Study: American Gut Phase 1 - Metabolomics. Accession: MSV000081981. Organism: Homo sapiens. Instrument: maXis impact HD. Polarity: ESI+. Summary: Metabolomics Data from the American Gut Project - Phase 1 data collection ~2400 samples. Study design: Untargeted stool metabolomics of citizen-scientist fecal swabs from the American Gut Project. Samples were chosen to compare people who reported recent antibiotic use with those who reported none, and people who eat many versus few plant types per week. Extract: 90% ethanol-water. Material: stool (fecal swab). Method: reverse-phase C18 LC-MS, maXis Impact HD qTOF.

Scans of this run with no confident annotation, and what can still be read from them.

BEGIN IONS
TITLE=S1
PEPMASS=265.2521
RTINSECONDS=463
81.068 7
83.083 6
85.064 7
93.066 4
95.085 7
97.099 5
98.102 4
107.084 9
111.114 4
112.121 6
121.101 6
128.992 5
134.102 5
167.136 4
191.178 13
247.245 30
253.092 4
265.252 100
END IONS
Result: Fragment formulas: 121.101 C9H13+, 95.085 C7H11+, 85.064 C5H9O+. Composition C18H33O+; not identified further.

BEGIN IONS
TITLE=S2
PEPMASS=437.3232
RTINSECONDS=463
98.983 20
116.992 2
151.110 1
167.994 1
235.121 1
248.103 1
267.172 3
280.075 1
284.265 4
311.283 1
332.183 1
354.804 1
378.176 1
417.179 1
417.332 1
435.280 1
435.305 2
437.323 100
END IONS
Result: Tentative composition C24H46NaO5+. This ion alone may not settle the call.

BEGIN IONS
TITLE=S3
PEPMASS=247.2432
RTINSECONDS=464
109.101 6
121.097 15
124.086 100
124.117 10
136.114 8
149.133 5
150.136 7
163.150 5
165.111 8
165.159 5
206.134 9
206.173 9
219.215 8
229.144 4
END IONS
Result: Tentative composition C18H31+. A better scan would help confirm this. Some main peaks are unassigned, so the spectrum may be mixed.
